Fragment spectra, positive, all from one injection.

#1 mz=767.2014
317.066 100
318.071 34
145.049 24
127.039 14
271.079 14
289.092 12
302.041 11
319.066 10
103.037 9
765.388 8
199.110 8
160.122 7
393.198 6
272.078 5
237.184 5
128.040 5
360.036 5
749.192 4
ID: Ion formula probably C34H39O20+. Retention 3.4 min.
Peaks:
749.192 C34H37O19+
319.066 C12H15O10+
317.066 C16H13O7+
289.092 C12H17O8+
271.079 C12H15O7+
237.184 C15H25O2+
199.110 C14H15O+
145.049 C6H9O4+
127.039 C6H7O3+
103.037 C4H7O3+

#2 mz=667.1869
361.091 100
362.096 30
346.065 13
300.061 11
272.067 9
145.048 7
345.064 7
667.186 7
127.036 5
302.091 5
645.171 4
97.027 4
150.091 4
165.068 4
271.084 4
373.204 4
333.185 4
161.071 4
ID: [M+H]+ of C30H34O17; a weak lead is COc1cc(-c2cc(=O)c3c(O)c(OC)c(O)c(OC)c3o2)ccc1OC1OC(COC(=O)CC(C)(O)CC(=O)O)C(O)C(O)C1O or something close to it. Class: Flavonoids. Retention 3.5 min.
Candidates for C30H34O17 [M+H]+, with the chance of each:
13% COc1cc(-c2cc(=O)c3c(O)c(OC)c(OC4OC(COC(=O)CC(C)(O)CC(=O)O)C(O)C(O)C4O)c(OC)c3o2)ccc1O
9% COc1cc(-c2cc(=O)c3c(O)c(OC)c(O)c(OC)c3o2)ccc1OC1OC(COC(=O)CC(C)(O)CC(=O)O)C(O)C(O)C1O
7% COc1cc(-c2cc(=O)c3c(O)c(OC)c(OC4OC(COC(=O)CC(C)(O)CC(=O)O)C(O)C(O)C4O)cc3o2)cc(OC)c1O (in silico)
71% something else
Peaks:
667.186 precursor
361.091 C18H17O8+
345.064 C10H17O13+
145.048 C6H9O4+
97.027 C5H5O2+

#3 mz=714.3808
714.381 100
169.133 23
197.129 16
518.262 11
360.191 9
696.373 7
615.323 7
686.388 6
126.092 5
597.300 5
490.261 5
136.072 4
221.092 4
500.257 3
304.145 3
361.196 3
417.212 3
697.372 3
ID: Ion C35H52N7O9+, likely [M+H]+ of C35H51N7O9; structure open. Class: Carboxylic acids and derivatives. A better scan would help confirm this. Retention 3.6 min.
Candidates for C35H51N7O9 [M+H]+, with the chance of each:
19% CC(C)C1NC(=O)C2CCCN2C(=O)C(C(C)C)NC(=O)C2CCCN2C(=O)C(C(C)O)NC(=O)CNC(=O)C(Cc2ccc(O)cc2)NC1=O (in silico)
81% something else
Peaks:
714.381 precursor
696.373 C35H50N7O8+
686.388 C34H52N7O8+
221.092 C11H13N2O3+
197.129 C10H17N2O2+
169.133 C9H17N2O+
136.072 C3H10N3O3+
126.092 C7H12NO+

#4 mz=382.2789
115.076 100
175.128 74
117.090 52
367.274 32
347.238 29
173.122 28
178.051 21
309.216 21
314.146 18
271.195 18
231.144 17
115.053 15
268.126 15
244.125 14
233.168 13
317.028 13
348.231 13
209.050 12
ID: Ion formula probably C18H40NO7+. Retention 3.7 min.

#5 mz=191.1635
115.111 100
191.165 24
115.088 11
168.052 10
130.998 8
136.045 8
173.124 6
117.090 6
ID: Ion formula probably C10H23O3+. Retention 3.8 min.
Peaks:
191.165 precursor
117.090 C6H13O2+
115.111 C7H15O+

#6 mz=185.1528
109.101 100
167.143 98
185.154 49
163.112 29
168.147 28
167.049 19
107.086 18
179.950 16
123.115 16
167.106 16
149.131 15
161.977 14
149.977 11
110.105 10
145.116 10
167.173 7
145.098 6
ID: Ion C11H21O2+, likely [M+H]+ of C11H20O2; structure open. A better scan would help confirm this. Retention 3.9 min.
Candidates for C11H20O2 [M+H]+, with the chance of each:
15% delta-Undecalactone, CCCCCCC1CCCC(=O)O1
85% something else
Peaks:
185.154 precursor
167.143 C11H19O+
149.131 C11H17+
109.101 C8H13+
107.086 C8H11+

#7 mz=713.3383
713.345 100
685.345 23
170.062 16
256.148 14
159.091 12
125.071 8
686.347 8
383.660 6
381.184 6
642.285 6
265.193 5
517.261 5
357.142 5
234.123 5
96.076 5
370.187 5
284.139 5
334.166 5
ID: Ion C37H45N8O7+, likely [M+H]+ of C37H44N8O7; structure open. Class: Carboxylic acids and derivatives. A better scan would help confirm this. Retention 3.9 min.
Candidates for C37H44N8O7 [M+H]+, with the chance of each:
19% CC1NC(=O)CNC(=O)CNC(=O)C(Cc2ccccc2)NC(=O)C(Cc2c[nH]c3ccccc23)NC(=O)C2CCCN2C(=O)C2CCCN2C1=O (in silico)
81% something else
Peaks:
713.345 precursor
685.345 C36H45N8O6+
284.139 C16H18N3O2+
265.193 C20H25+
234.123 C12H16N3O2+
159.091 C10H11N2+
125.071 C6H9N2O+

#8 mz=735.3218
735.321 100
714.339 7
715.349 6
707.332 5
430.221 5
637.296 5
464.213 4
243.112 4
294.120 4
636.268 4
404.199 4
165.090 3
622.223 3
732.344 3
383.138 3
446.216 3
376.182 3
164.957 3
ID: Ion formula probably C37H44N8NaO7+. A better scan would help confirm this. Retention 3.9 min.
Peaks:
735.321 precursor
707.332 C36H44N8NaO6+
165.090 C10H13O2+

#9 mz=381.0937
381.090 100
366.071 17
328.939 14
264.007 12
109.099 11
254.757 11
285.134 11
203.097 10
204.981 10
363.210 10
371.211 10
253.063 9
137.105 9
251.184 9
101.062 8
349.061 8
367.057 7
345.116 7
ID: The ion is C19H18NaO7+. A better scan would help confirm this. Retention 4.0 min.

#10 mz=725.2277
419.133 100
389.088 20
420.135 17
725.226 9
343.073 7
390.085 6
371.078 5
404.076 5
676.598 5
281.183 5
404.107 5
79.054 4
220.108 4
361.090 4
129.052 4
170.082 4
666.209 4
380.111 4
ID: Ion C33H41O18+, likely [M+H]+ of C33H40O18; structure open. Class: Flavonoids. Retention 4.1 min.
Candidates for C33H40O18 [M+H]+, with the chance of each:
15% Natsudaidain 3-(4-O-3-hydroxy-3-methylglutaroylglucoside), COc1ccc(-c2oc3c(OC)c(OC)c(OC)c(OC)c3c(=O)c2OC2OC(CO)C(OC(=O)CC(C)(O)CC(=O)O)C(O)C2O)cc1OC
7% COc1ccc(-c2oc3c(OC)c(OC)c(OC)c(OC)c3c(=O)c2OC2OC(COC(=O)CC(C)(O)CC(=O)O)C(O)C(O)C2O)cc1OC
78% something else
Peaks:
725.226 precursor
419.133 C21H23O9+
361.090 C18H17O8+
79.054 C6H7+

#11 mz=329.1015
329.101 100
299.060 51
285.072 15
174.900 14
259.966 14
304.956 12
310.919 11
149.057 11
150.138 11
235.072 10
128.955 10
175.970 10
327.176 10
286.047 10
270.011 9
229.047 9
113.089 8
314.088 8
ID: The ion is C18H17O6+. A better scan would help confirm this. Retention 4.1 min.

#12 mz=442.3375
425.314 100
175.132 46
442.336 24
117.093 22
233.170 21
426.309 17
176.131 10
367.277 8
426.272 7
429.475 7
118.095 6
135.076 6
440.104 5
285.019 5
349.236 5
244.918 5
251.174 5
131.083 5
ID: Ion formula probably C21H48NO8+. Another ion of the same compound would help confirm this. Retention 4.2 min.

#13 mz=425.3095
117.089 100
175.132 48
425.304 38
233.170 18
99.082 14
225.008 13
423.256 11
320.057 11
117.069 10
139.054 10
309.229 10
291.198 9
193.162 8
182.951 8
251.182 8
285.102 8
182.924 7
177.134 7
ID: [M+H]+ of C21H44O8, probably PPG (7), CC(O)COC(C)COC(C)COC(C)COC(C)COC(C)COC(C)CO. Class: Organooxygen compounds. Retention 4.2 min.
Candidates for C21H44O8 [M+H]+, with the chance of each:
83% PPG (7), CC(O)COC(C)COC(C)COC(C)COC(C)COC(C)COC(C)CO
17% something else
Peaks:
425.304 precursor
251.182 C12H27O5+
175.132 C9H19O3+
139.054 C11H7+
117.089 C6H13O2+
117.069 C9H9+

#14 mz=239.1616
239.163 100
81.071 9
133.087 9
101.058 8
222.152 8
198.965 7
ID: Ion formula probably C12H24NaO3+. Retention 4.3 min.
Candidates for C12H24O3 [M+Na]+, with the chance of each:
34% 12-Hydroxy lauric acid, O=C(O)CCCCCCCCCCCO
66% something else
Peaks:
239.163 precursor
101.058 C5H9O2+
81.071 C6H9+

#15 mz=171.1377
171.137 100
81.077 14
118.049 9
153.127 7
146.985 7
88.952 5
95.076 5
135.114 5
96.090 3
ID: Ion C10H19O2+, likely [M+H]+ of C10H18O2; structure open. Retention 4.3 min.

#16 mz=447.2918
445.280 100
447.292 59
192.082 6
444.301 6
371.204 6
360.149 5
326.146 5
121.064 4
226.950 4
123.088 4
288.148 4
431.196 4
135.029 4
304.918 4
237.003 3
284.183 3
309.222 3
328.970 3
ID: Ion formula probably C21H44NaO8+. Another ion of the same compound would help confirm this. Retention 4.3 min.

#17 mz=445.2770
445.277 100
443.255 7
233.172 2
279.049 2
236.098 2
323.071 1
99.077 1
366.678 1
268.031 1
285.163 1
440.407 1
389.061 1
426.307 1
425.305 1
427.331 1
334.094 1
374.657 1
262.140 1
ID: No formula scored well. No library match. Retention 4.3 min.

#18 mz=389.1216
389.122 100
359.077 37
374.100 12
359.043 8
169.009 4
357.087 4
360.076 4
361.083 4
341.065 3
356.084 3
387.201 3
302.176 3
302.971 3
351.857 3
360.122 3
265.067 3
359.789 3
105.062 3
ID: Ion C20H21O8+, likely [M+H]+ of C20H20O8; structure open. Class: Flavonoids. Retention 4.4 min.
Peaks:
389.122 precursor
359.077 C18H15O8+
341.065 C18H13O7+

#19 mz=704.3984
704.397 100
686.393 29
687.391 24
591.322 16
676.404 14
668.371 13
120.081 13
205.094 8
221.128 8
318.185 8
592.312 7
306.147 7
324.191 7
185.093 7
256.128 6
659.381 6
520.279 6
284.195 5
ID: Ion C34H54N7O9+, likely [M+H]+ of C34H53N7O9; structure open. Retention 4.4 min.
Peaks:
704.397 precursor
676.404 C33H54N7O8+
668.371 C34H50N7O7+
520.279 C25H38N5O7+
284.195 C14H26N3O3+
221.128 C12H17N2O2+
185.093 C8H13N2O3+
120.081 C8H10N+

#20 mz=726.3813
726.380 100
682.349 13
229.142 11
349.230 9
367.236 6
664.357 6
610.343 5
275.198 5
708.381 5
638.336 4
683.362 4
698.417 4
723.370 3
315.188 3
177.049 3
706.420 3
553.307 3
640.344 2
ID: Ion C34H53N7NaO9+, likely [M+Na]+ of C34H53N7O9; structure open. A better scan would help confirm this. Retention 4.5 min.

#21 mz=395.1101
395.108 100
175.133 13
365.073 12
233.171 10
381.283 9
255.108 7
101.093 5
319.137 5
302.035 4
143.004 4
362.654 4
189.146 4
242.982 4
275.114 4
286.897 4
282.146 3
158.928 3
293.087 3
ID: Ion formula probably C20H20NaO7+. A better scan would help confirm this. Retention 4.5 min.

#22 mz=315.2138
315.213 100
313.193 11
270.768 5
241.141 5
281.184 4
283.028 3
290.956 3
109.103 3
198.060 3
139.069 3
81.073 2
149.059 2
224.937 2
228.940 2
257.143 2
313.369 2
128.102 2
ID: The ion is C15H32NaO5+. Another ion of the same compound would help confirm this. Retention 4.5 min.

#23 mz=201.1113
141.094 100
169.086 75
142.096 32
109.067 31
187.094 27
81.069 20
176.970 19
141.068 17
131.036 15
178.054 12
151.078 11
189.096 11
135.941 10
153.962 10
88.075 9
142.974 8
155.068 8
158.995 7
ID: The ion is C10H17O4+. A better scan would help confirm this. Much of the strong signal is not assigned to this ion. Retention 4.5 min.

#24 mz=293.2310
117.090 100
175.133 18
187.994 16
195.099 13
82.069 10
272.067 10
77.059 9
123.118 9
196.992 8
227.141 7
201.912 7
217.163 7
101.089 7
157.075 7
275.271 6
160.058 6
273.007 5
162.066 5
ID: Ion C15H33O5+, likely [M+H]+ of C15H32O5; structure open. Class: Organooxygen compounds. A better scan would help confirm this. Retention 4.5 min.
Candidates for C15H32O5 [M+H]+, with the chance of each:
13% CC(O)COC(C)COC(C)COC(C)COC(C)C
3% CC(C)OC(C)COC(C)COC(C)COC(C)CO
84% something else
Peaks:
175.133 C9H19O3+
117.090 C6H13O2+
77.059 C3H9O2+

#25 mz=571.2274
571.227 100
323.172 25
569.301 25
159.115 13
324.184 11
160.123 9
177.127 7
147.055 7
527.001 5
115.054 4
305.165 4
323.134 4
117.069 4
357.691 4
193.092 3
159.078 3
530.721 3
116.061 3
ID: Small ions: 115.054 C9H7+. No formula scored well. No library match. Retention 4.6 min.

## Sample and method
Species: Citrus sinensis
Acquired on: maXis 4G
Run details: material: leaf; extract: ethanol (100%)
Data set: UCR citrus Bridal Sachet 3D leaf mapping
Tags: citrus, orange, HLB, greening, leaf
